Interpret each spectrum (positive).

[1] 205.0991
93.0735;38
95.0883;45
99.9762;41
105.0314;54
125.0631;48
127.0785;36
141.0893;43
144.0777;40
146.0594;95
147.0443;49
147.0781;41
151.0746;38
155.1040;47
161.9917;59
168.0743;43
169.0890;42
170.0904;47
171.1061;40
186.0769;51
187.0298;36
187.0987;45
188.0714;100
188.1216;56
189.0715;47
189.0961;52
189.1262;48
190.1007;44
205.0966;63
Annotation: Ion formula C11H13N2O2+; adduct and structure open. This scan alone may not settle the call. Some main peaks are unassigned, so the spectrum may be mixed. It comes off at 76 s.

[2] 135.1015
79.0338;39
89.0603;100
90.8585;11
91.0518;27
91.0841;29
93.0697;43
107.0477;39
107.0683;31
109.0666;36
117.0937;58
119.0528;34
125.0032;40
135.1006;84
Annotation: Likely formula C6H14O3 ([M+H]+, ion C6H15O3+). Some main peaks are unassigned, so the spectrum may be mixed. It comes off at 77 s.

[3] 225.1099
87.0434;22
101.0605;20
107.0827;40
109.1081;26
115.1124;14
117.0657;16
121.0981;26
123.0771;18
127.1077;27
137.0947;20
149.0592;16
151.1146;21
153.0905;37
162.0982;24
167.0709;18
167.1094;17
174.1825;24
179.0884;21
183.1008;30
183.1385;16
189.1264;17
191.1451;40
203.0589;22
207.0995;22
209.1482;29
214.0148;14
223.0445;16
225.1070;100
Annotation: Precursor loses H2O to 207.0995. Small ions: 117.0657 C4H9N2O2+, 115.1124 C7H15O+, 101.0605 C5H9O2+, 87.0434 C4H7O2+. No confident formula. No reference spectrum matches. It comes off at 77 s.

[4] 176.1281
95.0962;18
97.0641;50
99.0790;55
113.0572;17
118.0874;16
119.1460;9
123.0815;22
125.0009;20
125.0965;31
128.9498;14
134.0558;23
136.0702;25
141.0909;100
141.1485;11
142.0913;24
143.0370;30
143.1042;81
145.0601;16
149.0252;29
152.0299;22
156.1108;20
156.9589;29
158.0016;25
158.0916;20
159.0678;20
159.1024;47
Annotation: Ion formula C8H18NO3+; adduct and structure open. Some main peaks are unassigned, so the spectrum may be mixed. It comes off at 77 s.

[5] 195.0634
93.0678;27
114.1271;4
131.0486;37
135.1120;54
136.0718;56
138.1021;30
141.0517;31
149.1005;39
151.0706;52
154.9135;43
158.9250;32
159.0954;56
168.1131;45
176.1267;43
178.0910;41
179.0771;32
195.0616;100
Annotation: Ion formula probably C8H12NaO4+. This ion alone may not settle the call. Some main peaks are unassigned, so the spectrum may be mixed. It comes off at 79 s.

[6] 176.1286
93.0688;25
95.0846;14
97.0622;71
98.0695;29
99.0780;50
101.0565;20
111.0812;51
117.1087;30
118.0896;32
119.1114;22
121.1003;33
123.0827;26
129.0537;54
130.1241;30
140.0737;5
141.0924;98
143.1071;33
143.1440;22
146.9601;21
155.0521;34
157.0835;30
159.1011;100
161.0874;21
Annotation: Ion formula C8H18NO3+; adduct and structure open. Some main peaks are unassigned, so the spectrum may be mixed. It comes off at 79 s.

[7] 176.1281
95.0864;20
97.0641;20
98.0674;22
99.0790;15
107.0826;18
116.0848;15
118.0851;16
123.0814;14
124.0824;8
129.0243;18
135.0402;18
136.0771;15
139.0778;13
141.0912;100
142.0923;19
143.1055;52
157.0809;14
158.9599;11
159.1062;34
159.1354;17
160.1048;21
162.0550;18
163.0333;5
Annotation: Ion formula probably C8H18NO3+. It comes off at 82 s.

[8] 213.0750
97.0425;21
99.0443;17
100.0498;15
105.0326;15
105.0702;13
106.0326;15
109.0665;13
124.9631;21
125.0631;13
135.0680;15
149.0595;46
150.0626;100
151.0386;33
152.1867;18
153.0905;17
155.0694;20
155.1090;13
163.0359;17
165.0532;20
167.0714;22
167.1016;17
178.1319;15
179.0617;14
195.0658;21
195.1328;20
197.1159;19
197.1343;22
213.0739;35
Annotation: Ion formula probably C10H13O5+. This scan alone may not settle the call. Some main peaks are unassigned, so the spectrum may be mixed. It comes off at 83 s.

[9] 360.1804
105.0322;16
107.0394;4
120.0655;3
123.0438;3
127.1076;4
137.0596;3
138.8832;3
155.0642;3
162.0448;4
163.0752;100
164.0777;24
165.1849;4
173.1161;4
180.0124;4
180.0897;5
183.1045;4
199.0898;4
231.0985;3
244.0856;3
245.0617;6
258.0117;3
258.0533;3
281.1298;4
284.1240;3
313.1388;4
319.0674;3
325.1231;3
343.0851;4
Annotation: Ion formula probably C20H26NO5+. It comes off at 86 s.
Peaks:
  163.0752 = C10H11O2+
  173.1161 = C9H17O3+

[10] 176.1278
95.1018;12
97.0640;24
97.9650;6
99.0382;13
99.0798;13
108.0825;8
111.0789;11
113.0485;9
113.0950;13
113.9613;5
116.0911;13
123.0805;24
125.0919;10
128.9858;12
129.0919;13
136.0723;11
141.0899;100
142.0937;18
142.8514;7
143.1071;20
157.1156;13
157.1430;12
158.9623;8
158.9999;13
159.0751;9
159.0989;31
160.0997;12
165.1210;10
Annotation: Ion formula probably C8H18NO3+. It comes off at 86 s.

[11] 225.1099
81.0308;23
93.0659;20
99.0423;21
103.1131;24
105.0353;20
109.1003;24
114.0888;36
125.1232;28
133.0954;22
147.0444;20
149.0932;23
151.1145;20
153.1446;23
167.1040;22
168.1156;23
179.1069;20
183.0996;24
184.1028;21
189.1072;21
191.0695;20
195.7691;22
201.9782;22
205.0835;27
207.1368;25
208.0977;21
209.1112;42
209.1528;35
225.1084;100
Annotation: Ion formula probably C10H18NaO4+. This spectrum alone may not be enough to confirm it. It comes off at 89 s.

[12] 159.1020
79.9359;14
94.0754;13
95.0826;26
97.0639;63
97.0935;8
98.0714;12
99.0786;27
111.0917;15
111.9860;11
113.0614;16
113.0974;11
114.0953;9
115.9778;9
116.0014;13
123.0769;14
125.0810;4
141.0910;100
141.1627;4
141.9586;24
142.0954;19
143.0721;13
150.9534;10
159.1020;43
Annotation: Ion formula C8H15O3+; adduct and structure open. This scan alone may not settle the call. It comes off at 91 s.

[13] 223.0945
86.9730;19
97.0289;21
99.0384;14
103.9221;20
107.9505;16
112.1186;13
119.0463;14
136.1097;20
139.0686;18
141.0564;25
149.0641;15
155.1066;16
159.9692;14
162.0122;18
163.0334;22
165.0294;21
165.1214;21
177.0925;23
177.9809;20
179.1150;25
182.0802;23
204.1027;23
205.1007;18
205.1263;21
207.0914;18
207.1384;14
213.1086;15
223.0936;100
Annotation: Ion formula probably C10H16NaO4+. This ion alone may not settle the call. Some main peaks are unassigned, so the spectrum may be mixed. It comes off at 91 s.

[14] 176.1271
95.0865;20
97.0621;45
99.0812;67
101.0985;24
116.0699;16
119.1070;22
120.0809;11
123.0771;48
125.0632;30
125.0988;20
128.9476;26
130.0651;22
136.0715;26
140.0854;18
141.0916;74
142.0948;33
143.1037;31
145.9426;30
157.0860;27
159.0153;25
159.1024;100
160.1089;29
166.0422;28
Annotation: Small ions: 159.1024 C8H15O3+, 119.1070 C6H15O2+, 116.0699 C5H10NO2+, 99.0812 C6H11O+. No confident formula. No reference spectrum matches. It comes off at 92 s.

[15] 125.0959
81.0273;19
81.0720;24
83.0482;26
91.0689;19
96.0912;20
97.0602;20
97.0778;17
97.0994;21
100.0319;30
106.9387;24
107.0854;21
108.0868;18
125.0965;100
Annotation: Likely formula C8H12O ([M+H]+, ion C8H13O+). It comes off at 92 s.

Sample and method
Species: Homo sapiens
Mass spectrometer: maXis
Preparation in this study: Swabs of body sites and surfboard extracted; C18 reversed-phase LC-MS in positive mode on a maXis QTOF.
Sample metadata: material: skin swab: Eye; method: C18 reversed phase, positive mode, maXis
Dataset: Surferbiome Ireland
Accession: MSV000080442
